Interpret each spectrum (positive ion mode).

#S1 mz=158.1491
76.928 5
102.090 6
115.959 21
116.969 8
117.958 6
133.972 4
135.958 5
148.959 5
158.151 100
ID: Likely inorganic or metal-containing ion. A better scan would help confirm this. Confidence 0.76. Eluted at 370 s.

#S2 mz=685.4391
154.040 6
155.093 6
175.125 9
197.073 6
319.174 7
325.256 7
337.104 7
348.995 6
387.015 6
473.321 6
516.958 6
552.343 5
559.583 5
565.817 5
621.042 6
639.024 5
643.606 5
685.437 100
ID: The ion is C42H63NaO4P+. This ion alone may not settle the call. Eluted at 377 s.

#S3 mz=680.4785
151.109 9 C10H15O+
240.889 7
337.108 46
338.103 14
365.135 100
366.133 28
369.164 8
439.199 7 C26H32O4P+
440.204 8
495.270 45
496.280 9
551.323 23 C34H48O4P+
607.393 48 C38H56O4P+ (C4H11N lost)
608.396 38
663.451 78 C42H64O4P+ (NH3 lost)
664.456 64
665.482 9
677.446 8
ID: Best ion formula, uncertain: C42H67NO4P+. Likely class: Organic phosphoric acids and derivatives. A better scan would help confirm this. Confidence 0.86. Eluted at 381 s.

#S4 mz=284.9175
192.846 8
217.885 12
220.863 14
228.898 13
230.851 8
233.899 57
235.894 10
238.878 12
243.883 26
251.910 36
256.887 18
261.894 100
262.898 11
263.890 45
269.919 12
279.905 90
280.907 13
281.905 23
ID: Likely inorganic or metal-containing ion. Confidence 0.80. Eluted at 393 s.

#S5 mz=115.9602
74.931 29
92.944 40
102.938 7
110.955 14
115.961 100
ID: Likely inorganic or metal-containing ion. Confidence 0.80. Eluted at 400 s.

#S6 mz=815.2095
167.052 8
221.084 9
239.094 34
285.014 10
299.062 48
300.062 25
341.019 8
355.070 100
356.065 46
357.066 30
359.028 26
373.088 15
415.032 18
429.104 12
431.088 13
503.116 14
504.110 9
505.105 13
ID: Likely siloxane background ion. Confidence 0.95. Eluted at 410 s.

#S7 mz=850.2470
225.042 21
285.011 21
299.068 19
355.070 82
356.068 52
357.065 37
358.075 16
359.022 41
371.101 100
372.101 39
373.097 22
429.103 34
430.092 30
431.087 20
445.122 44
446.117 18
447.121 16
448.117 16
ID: Likely siloxane background ion. A better scan would help confirm this. Confidence 0.93. Eluted at 411 s.

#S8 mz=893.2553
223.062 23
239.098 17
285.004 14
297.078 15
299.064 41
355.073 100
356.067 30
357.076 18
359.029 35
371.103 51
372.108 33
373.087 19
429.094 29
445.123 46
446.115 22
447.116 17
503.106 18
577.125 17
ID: Likely siloxane background ion. A better scan would help confirm this. Confidence 0.93. Eluted at 411 s.

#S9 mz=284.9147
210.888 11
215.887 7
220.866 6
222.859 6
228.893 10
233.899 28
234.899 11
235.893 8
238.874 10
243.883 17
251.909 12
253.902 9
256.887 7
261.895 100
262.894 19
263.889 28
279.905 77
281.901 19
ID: Likely inorganic or metal-containing ion. Confidence 0.80. Eluted at 415 s.

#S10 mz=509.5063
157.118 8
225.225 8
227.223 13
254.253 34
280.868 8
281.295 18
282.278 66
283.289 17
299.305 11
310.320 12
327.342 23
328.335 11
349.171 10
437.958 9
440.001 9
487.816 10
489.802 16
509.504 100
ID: Best ion formula, uncertain: C32H65N2O2+. A better scan would help confirm this. Eluted at 423 s.

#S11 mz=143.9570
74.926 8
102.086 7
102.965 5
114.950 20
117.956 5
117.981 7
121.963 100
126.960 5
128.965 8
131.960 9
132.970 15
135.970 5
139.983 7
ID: Likely inorganic or metal-containing ion. A better scan would help confirm this. Confidence 0.76. Eluted at 427 s.

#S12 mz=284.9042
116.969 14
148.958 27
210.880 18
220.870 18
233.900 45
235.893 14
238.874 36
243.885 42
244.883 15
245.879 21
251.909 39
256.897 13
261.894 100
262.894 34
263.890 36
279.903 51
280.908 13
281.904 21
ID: Likely inorganic or metal-containing ion. Confidence 0.80. Eluted at 429 s.

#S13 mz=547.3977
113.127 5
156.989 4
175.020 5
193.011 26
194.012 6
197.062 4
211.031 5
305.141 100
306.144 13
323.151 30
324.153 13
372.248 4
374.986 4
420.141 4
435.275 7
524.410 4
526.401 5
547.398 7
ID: Likely formula C33H54O6 ([M+H]+, ion C33H55O6+). Eluted at 429 s.

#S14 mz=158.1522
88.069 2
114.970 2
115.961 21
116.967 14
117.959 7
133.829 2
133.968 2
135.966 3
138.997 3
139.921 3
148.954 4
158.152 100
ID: Best ion formula, uncertain: C9H20NO+. A better scan would help confirm this. Eluted at 433 s.

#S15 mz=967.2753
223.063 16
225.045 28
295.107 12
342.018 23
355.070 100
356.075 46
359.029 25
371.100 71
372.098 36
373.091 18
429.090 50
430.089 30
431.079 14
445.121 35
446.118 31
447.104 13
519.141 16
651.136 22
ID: Likely siloxane background ion. A better scan would help confirm this. Confidence 0.93. Eluted at 437 s.

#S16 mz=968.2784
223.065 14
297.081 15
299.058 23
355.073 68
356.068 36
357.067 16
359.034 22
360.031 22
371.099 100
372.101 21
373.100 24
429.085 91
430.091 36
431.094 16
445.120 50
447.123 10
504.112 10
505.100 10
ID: Likely siloxane background ion. Confidence 0.95. Eluted at 438 s.

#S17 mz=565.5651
126.078 2
281.298 13
282.279 65 C18H36NO+
283.284 22
284.290 4
299.309 12
300.313 9
309.327 9 C20H41N2+
310.268 3
310.311 85 C20H40NO+
311.313 15
327.336 17 C20H43N2O+
328.342 6
415.025 2
476.999 3
514.585 2
563.547 3
565.566 100 precursor
ID: Likely N-[2-(hexadecanoylamino)ethyl]octadecanamide, CCCCCCCCCCCCCCCCCC(=O)NCCNC(=O)CCCCCCCCCCCCCCC or a close isomer (C36H72N2O2, [M+H]+). Confidence 0.71. Eluted at 440 s.
Candidates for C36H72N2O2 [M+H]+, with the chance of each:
  0.71 N-[2-(hexadecanoylamino)ethyl]octadecanamide, CCCCCCCCCCCCCCCCCC(=O)NCCNC(=O)CCCCCCCCCCCCCCC
  0.29 other

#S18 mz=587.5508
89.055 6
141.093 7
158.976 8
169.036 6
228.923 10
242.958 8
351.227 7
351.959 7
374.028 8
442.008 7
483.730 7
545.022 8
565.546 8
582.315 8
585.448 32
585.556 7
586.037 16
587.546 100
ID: The ion is C36H72N2NaO2+. This ion alone may not settle the call. Eluted at 443 s.

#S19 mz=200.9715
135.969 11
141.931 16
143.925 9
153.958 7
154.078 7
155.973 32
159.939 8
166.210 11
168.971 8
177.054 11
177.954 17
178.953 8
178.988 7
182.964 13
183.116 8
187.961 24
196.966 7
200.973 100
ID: Likely inorganic or metal-containing ion. A better scan would help confirm this. Confidence 0.78. Eluted at 445 s.

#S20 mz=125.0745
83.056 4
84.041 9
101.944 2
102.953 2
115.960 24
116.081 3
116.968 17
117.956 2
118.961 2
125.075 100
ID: Likely inorganic or metal-containing ion. Confidence 0.80. Eluted at 447 s.

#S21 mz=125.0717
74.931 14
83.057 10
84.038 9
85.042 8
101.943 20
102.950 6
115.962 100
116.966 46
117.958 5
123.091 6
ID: Likely inorganic or metal-containing ion. Confidence 0.80. Eluted at 448 s.

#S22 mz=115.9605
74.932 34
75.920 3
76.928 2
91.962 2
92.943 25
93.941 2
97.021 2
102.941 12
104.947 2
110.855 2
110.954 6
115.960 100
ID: Likely inorganic or metal-containing ion. Confidence 0.80. Eluted at 448 s.

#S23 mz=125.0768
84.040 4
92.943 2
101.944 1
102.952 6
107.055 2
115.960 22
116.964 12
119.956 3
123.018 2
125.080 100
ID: Likely inorganic or metal-containing ion. Confidence 0.80. Eluted at 449 s.

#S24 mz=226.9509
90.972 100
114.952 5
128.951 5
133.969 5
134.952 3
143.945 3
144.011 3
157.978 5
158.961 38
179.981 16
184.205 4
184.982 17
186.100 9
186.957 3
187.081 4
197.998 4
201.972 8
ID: Likely inorganic or metal-containing ion. Confidence 0.80. Eluted at 450 s.

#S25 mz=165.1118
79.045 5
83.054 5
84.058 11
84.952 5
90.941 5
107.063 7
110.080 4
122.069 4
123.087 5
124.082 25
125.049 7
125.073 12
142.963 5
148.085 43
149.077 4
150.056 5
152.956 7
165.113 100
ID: The ion is C8H13N4+. A better scan would help confirm this. Eluted at 450 s.

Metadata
Organism or sample type: Homo sapiens
Instrument: maXis
Clinical group: healthy
Material: urine
Project: DrugMetabolism
Tags: fecal, urine, skin, healthy subjects, drug metabolism
Repository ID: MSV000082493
